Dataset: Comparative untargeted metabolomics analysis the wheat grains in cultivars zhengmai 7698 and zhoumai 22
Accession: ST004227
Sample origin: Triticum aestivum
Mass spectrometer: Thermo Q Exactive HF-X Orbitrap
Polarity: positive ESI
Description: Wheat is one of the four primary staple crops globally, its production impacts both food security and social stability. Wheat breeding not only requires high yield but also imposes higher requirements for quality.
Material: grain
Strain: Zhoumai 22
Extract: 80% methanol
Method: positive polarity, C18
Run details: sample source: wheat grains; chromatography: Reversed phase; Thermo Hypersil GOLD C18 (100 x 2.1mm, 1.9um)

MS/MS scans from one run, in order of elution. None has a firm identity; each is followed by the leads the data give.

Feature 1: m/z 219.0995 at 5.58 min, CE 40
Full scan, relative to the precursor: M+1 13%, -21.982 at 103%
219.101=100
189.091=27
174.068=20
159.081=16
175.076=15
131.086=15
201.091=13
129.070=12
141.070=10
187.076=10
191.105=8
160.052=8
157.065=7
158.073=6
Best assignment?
Mass differences fit CO to 191.105. By mass alone: 141.070 C11H9+. No confident formula. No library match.

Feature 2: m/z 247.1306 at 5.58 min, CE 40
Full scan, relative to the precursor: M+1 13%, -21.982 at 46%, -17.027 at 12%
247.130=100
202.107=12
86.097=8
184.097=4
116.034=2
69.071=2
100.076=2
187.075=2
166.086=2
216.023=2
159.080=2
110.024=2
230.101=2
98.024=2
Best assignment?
By mass alone: 116.034 C4H6NO3+, 100.076 C5H10NO+, 98.024 C4H4NO2+, 86.097 C5H12N+, 69.071 C5H9+. No confident formula. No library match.

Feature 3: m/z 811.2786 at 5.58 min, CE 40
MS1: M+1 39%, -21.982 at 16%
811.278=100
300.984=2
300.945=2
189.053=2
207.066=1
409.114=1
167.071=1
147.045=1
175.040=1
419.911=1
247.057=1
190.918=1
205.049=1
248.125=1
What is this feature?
Best ion formula, uncertain: C39H48NaO17+. Estimated probability 0.59.
Ranked candidates for C39H48O17 [M+Na]+: COc1cc(C=CC(=O)OCC2OC(OCC3C(CO)Cc4cc(OC)c(O)c(OC)c4C3c3cc(OC)c(O)c(OC)c3)C(O)C(O)C2O)cc(OC)c1O (13%) | COc1cc(C=CC(=O)OCC2OC(OCC3C(OC)Cc4cc(OC)c(O)c(OC)c4C3c3cc(OC)c(O)c(OC)c3)C(O)C(O)C2O)cc(OC)c1O (7%) | COc1cc(C=CC(=O)OCC2OC(OCC3C(Cc4cc(OC)c(O)c(OC)c4)COC3c3cc(OC)c(O)c(OC)c3)C(O)C(O)C2O)cc(OC)c1O (6%) | none of these (74%)
Fragment ions: 147.045 = C9H7O2+ | 167.071 = C9H11O3+ | 175.040 = C10H7O3+ | 189.053 = C9H10NaO3+ | 207.066 = C11H11O4+ | 409.114 = C19H21O10+ | 811.278 = precursor

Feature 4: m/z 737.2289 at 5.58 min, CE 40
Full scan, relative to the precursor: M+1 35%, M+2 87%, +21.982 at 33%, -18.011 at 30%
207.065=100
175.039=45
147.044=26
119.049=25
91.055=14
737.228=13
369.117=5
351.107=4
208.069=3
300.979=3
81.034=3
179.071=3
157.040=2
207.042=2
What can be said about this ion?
[M+H-H2O]+ of C34H42O19; probably 3',6-Disinapoylsucrose, COc1cc(C=CC(=O)OCC2OC(OC3(CO)OC(CO)C(O)C3OC(=O)C=Cc3cc(OC)c(O)c(OC)c3)C(O)C(O)C2O)cc(OC)c1O or a near isomer. Estimated probability 0.80.
Fragment ions: 91.055 = C7H7+ | 119.049 = C8H7O+ | 147.044 = C9H7O2+ | 175.039 = C10H7O3+ | 207.065 = C11H11O4+ | 737.228 = precursor

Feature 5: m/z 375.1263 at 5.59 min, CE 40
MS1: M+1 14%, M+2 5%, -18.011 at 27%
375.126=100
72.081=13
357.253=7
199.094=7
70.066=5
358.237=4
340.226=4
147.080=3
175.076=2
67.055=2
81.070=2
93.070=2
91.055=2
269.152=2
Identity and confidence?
Mass differences fit C6H8O6 to 199.094. By mass alone: 93.070 C7H9+, 91.055 C7H7+, 81.070 C6H9+, 72.081 C4H10N+, 70.066 C4H8N+, 67.055 C5H7+. No confident formula. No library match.

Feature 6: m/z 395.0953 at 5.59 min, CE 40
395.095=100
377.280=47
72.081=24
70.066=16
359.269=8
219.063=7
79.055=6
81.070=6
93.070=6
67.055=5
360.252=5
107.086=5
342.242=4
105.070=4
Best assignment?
By mass alone: 107.086 C8H11+, 105.070 C8H9+, 93.070 C7H9+, 81.070 C6H9+, 79.055 C6H7+, 72.081 C4H10N+, 70.066 C4H8N+, 67.055 C5H7+. No confident formula. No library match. The spectrum may be mixed.

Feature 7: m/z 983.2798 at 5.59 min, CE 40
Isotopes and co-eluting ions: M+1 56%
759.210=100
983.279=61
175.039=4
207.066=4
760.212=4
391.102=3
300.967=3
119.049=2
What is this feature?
Tentatively COc1cc(C=CC(=O)OC2OC(COC3OC(CO)C(O)C(O)C3OC(=O)C=Cc3cc(OC)c(O)c(OC)c3)C(O)C(O)C2OC(=O)C=Cc2cc(OC)c(O)c(OC)c2)cc(OC)c1O or a related isomer (C45H52O23, [M+Na]+). Estimated probability 0.50.
Ranked candidates for C45H52O23 [M+Na]+: COc1cc(C=CC(=O)OC2OC(COC3OC(CO)C(O)C(O)C3OC(=O)C=Cc3cc(OC)c(O)c(OC)c3)C(O)C(O)C2OC(=O)C=Cc2cc(OC)c(O)c(OC)c2)cc(OC)c1O (29%) | COc1cc(C=CC(=O)OCC2OC(OC3(CO)OC(CO)C(OC(=O)C=Cc4cc(OC)c(O)c(OC)c4)C3OC(=O)C=Cc3cc(OC)c(O)c(OC)c3)C(O)C(O)C2O)cc(OC)c1O (5%) | COc1cc(C=CC(=O)OCC2OC(OCC3OC(OC(=O)C=Cc4cc(OC)c(O)c(OC)c4)C(OC(=O)C=Cc4cc(OC)c(O)c(OC)c4)C(O)C3O)C(O)C(O)C2O)cc(OC)c1O (4%) | COc1cc(C=CC(=O)OCC2OC(OC3(CO)OC(COC(=O)C=Cc4cc(OC)c(O)c(OC)c4)C(O)C3OC(=O)C=Cc3cc(OC)c(O)c(OC)c3)C(O)C(O)C2O)cc(OC)c1O (3%) | none of these (59%)
Fragment ions: 759.210 = C34H40NaO18+ | 983.279 = precursor

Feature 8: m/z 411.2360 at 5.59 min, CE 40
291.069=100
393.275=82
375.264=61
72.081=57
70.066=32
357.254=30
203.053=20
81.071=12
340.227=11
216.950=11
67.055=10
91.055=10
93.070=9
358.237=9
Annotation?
By mass alone: 93.070 C7H9+, 91.055 C7H7+, 81.071 C6H9+, 72.081 C4H10N+, 70.066 C4H8N+, 67.055 C5H7+. No confident formula. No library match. The spectrum may be mixed.
